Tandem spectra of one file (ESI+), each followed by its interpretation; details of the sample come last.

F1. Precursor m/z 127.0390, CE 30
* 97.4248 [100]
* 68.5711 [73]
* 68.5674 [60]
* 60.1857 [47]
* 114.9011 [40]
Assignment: Ion formula probably C6H7O3+. May be an in-source fragment. Much of the strong signal is not assigned to this ion. RT 5.7 min.

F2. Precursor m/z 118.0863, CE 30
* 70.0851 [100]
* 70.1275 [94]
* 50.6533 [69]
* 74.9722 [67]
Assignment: Ion formula probably C5H12NO2+. This scan alone may not settle the call. Much of the strong signal is not assigned to this ion. RT 5.7 min.

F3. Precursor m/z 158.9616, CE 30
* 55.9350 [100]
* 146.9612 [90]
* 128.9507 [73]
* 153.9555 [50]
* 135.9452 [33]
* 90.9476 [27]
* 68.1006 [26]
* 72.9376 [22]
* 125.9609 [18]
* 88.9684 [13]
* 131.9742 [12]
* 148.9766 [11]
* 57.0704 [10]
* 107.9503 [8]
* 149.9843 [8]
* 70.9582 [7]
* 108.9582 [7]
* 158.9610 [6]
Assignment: Reads as inorganic or metal-containing ion. Estimated probability 0.80. RT 5.7 min.

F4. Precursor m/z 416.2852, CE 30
* 103.0389 [100] "C4H7O3+"
* 89.0598 [76] "C4H9O2+"
* 371.2272 [58] "C16H35O9+"
* 86.0965 [55]
* 133.0856 [46]
* 416.2911 [39]
* 381.1759 [29]
* 72.0812 [26]
* 87.0441 [18] "C4H7O2+"
* 147.0654 [18] "C6H11O4+"
* 70.0655 [17]
* 177.1113 [17] "C8H17O4+"
* 399.1866 [11]
* 191.0916 [9] "C8H15O5+"
* 143.1176 [7]
* 285.1562 [7]
* 59.0497 [6] "C3H7O+"
* 129.1020 [5]
Assignment: Ion formula probably C18H42NO9+. Estimated probability 0.74. RT 5.8 min.

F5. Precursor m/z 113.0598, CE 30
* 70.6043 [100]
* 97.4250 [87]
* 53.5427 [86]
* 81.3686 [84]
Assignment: Ion formula probably C6H9O2+. This scan alone may not settle the call. Much of the strong signal is not assigned to this ion. RT 5.8 min.

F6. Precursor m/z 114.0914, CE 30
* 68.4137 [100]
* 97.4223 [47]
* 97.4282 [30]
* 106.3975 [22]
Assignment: Ion formula probably C6H12NO+. This scan alone may not settle the call. Much of the strong signal is not assigned to this ion. RT 5.8 min.

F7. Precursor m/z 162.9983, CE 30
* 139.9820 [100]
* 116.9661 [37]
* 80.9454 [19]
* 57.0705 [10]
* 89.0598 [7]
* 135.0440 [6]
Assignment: Reads as inorganic or metal-containing ion. Estimated probability 0.80. The spectrum may be mixed. RT 5.8 min.

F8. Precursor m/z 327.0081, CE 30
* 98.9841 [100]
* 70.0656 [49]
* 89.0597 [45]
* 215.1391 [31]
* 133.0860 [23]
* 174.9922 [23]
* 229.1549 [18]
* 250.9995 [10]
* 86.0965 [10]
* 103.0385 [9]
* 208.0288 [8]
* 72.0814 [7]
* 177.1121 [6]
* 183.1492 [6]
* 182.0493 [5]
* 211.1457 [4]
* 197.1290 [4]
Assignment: Fragments with one fitting formula: 103.0385 C4H7O3+, 89.0597 C4H9O2+, 86.0965 C5H12N+, 72.0814 C4H10N+, 70.0656 C4H8N+. Often a marker: 89.0597 (polyethylene glycol unit), 70.0656 (proline immonium); isomers are possible. No formula scored well. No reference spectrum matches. RT 5.8 min.

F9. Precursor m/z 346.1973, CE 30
* 201.1234 [100] "C9H17N2O3+"
* 86.0966 [53] "C5H12N+"
* 229.1184 [48] "C10H17N2O4+"
* 187.1078 [43] "C8H15N2O3+"
* 72.0813 [34] "C4H10N+"
* 215.1030 [24] "C9H15N2O4+"
* 68.0574 [9]
* 118.0865 [9] "C5H12NO2+"
* 142.0866 [8] "C7H12NO2+"
* 141.1023 [8] "C7H13N2O+"
* 183.1127 [7] "C9H15N2O2+"
* 88.0394 [7] "C3H6NO2+"
* 85.0288 [6] "C4H5O2+"
* 156.1021 [6] "C8H14NO2+"
* 132.1021 [6] "C6H14NO2+"
* 241.0983 [5]
* 70.0658 [4] "C4H8N+"
Assignment: [M+H]+ of C15H27N3O6; a weak lead is Asp-Leu-Val, CC(C)CC(NC(=O)C(N)CC(=O)O)C(=O)NC(C(=O)O)C(C)C or something close to it. Estimated probability 0.52. RT 5.8 min.
Ranked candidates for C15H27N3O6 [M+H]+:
- Asp-Leu-Val, CC(C)CC(NC(=O)C(N)CC(=O)O)C(=O)NC(C(=O)O)C(C)C (8%)
- Asp-Ile-Val, CCC(C)C(NC(=O)C(N)CC(=O)O)C(=O)NC(C(=O)O)C(C)C (7%)
- other (85%)

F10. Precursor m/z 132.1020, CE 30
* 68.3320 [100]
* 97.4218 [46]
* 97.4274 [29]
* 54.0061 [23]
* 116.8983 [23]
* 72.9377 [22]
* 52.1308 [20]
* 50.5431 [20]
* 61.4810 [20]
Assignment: Ion formula C6H14NO2+; adduct and structure open. Much of the strong signal is not assigned to this ion. RT 5.8 min.

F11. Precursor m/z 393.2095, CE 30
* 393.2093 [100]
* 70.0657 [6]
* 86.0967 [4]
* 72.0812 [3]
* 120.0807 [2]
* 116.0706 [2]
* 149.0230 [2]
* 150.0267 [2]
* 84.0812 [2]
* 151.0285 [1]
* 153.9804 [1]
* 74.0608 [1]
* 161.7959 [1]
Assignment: Fragments with one fitting formula: 120.0807 C8H10N+, 116.0706 C5H10NO2+, 86.0967 C5H12N+, 84.0812 C5H10N+, 72.0812 C4H10N+, 70.0657 C4H8N+. Often a marker: 120.0807 (phenylalanine immonium), 86.0967 (leucine or isoleucine immonium), 84.0812 (lysine or pipecolate immonium); isomers are possible. No formula scored well. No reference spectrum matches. RT 5.9 min.

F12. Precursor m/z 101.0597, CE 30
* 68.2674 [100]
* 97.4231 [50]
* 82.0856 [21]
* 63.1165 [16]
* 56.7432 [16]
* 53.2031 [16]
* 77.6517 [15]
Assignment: Ion formula probably C5H9O2+. May be an in-source fragment. Much of the strong signal is not assigned to this ion. RT 5.9 min.

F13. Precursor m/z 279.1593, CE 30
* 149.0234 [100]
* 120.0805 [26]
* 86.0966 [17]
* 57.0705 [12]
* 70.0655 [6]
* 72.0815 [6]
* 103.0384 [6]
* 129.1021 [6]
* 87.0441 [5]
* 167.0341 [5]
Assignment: Fragments with one fitting formula: 129.1021 C6H13N2O+, 120.0805 C8H10N+, 103.0384 C4H7O3+, 86.0966 C5H12N+, 70.0655 C4H8N+, 57.0705 C4H9+. Often a marker: 120.0805 (phenylalanine immonium), 86.0966 (leucine or isoleucine immonium); isomers are possible. No formula scored well. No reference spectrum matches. RT 5.9 min.

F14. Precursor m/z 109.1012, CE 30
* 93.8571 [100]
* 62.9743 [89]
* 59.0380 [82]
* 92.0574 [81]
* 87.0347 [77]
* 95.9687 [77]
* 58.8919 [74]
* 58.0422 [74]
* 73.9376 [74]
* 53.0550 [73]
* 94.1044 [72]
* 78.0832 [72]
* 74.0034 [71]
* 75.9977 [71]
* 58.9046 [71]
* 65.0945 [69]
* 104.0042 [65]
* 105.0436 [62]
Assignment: Ion formula C8H13+; adduct and structure open. May be an in-source fragment. Much of the strong signal is not assigned to this ion. RT 5.9 min.

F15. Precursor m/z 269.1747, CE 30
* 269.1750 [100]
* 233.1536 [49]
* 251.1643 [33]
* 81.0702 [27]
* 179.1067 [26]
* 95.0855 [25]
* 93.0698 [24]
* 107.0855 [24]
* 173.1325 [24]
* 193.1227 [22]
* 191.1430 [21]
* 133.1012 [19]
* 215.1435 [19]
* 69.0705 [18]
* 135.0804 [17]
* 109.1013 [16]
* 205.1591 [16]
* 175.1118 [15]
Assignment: Losses from the precursor: H2O to 251.1643, 2 H2O to 233.1536, 3 H2O to 215.1435, CH2O2 + H2O to 205.1591. Fragments with one fitting formula: 135.0804 C9H11O+, 109.1013 C8H13+, 107.0855 C8H11+, 95.0855 C7H11+, 93.0698 C7H9+, 81.0702 C6H9+, 69.0705 C5H9+. No formula scored well. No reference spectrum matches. RT 5.9 min.

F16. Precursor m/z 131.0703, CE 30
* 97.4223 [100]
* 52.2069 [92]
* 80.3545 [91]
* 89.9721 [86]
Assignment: Ion formula probably C6H11O3+. This scan alone may not settle the call. Much of the strong signal is not assigned to this ion. RT 5.9 min.

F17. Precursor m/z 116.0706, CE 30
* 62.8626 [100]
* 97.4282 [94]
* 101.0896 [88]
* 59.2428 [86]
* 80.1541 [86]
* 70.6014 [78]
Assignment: Ion formula probably C5H10NO2+. This scan alone may not settle the call. Much of the strong signal is not assigned to this ion. RT 6.0 min.

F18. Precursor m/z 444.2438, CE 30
* 103.0389 [100] "C4H7O3+"
* 444.2441 [79] "C18H38NO11+ precursor"
* 87.0441 [65] "C4H7O2+"
* 72.0811 [47]
* 86.0965 [45]
* 359.0300 [31]
* 91.0574 [21]
* 399.1868 [20] "C16H31O11+"
* 70.0659 [19]
* 89.0599 [19] "C4H9O2+"
* 191.0923 [15] "C8H15O5+"
* 147.0655 [14] "C6H11O4+"
* 167.0562 [12]
* 215.1409 [12]
* 133.0862 [12]
* 84.0813 [11]
* 381.1756 [9] "C16H29O10+"
* 429.0909 [9]
Assignment: Ion formula probably C18H38NO11+. Estimated probability 0.87. RT 6.0 min.

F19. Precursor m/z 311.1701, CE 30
* 89.0598 [100] "C4H9O2+"
* 73.0289 [85] "C3H5O2+"
* 133.0859 [42]
* 283.1753 [25] "C12H27O7+"
* 177.1118 [15] "C8H17O4+"
* 87.0441 [5] "C4H7O2+"
* 267.1801 [4] "C12H27O6+"
* 120.0810 [4]
Assignment: [M+H]+ of C13H26O8, probably O=COCCOCCOCCOCCOCCOCCO. Likely class: Carboxylic acids and derivatives. Estimated probability 0.70. RT 6.0 min.
Ranked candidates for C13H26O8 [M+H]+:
- O=COCCOCCOCCOCCOCCOCCO (70%)
- O=C(O)CCOCCOCCOCCOCCOCCO (3%)
- other (27%)

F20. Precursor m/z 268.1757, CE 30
* 89.0598 [100] "C4H9O2+"
* 87.0442 [77] "C4H7O2+"
* 233.1538 [48]
* 131.0702 [45] "C6H11O3+"
* 133.0861 [38]
* 59.0498 [37] "C3H7O+"
* 179.1065 [33] "C11H15O2+"
* 81.0700 [33] "C6H9+"
* 95.0854 [31] "C7H11+"
* 151.1118 [31] "C10H15O+"
* 135.0806 [26] "C9H11O+"
* 107.0857 [25] "C8H11+"
* 93.0698 [24] "C7H9+"
* 251.1640 [24]
* 268.1747 [23] "C11H26NO6+ precursor"
* 175.1114 [22]
* 133.1013 [22]
* 109.1010 [22] "C8H13+"
Assignment: Ion formula probably C11H26NO6+. The call may need more than this one scan. Estimated probability 0.73. RT 6.0 min.

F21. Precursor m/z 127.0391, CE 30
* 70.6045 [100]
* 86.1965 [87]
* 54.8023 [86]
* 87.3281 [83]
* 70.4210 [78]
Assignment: Ion formula probably C6H7O3+. May be an in-source fragment. Much of the strong signal is not assigned to this ion. RT 6.0 min.

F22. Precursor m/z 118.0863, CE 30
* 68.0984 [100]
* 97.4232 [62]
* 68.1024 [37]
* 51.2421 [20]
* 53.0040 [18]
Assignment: Ion formula probably C5H12NO2+. This scan alone may not settle the call. Much of the strong signal is not assigned to this ion. RT 6.0 min.

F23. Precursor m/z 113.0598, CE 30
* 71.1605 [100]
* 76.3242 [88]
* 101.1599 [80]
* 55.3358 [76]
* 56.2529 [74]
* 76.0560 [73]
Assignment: Ion formula probably C6H9O2+. May be an in-source fragment. Much of the strong signal is not assigned to this ion. The spectrum may be mixed. RT 6.0 min.

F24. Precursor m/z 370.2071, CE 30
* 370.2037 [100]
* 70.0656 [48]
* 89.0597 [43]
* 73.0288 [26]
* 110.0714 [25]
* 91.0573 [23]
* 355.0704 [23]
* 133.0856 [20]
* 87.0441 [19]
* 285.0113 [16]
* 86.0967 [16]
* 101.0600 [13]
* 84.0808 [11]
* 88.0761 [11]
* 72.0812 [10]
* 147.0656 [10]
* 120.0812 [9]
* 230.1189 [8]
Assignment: Fragments with one fitting formula: 147.0656 C6H11O4+, 120.0812 C8H10N+, 110.0714 C5H8N3+, 101.0600 C5H9O2+, 89.0597 C4H9O2+, 88.0761 C4H10NO+, 87.0441 C4H7O2+, 86.0967 C5H12N+, 84.0808 C5H10N+, 73.0288 C3H5O2+, 72.0812 C4H10N+, 70.0656 C4H8N+. Often a marker: 120.0812 (phenylalanine immonium), 110.0714 (histidine immonium), 89.0597 (polyethylene glycol unit); isomers are possible. No formula scored well. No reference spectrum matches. RT 6.0 min.

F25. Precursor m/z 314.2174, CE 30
* 103.0754 [100] "C5H11O2+"
* 297.1909 [90] "C13H29O7+"
* 59.0498 [80] "C3H7O+"
* 89.0598 [73] "C4H9O2+"
* 133.0856 [36]
* 147.1017 [22] "C7H15O3+"
* 177.1122 [11]
* 86.0967 [11]
* 70.0658 [10]
* 72.0814 [10]
* 268.1285 [9]
* 141.1020 [5]
* 120.0812 [4]
* 131.0706 [4] "C6H11O3+"
* 246.2323 [4]
Assignment: [M+NH4]+ of C13H28O7, probably hexaethylene glycol monomethyl ether, COCCOCCOCCOCCOCCOCCO. Estimated probability 0.77. RT 6.0 min.
Ranked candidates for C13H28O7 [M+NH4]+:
- hexaethylene glycol monomethyl ether, COCCOCCOCCOCCOCCOCCO (77%)
- other (23%)

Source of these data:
Instrument: Thermo Scientific Q Exactive Plus
Accession: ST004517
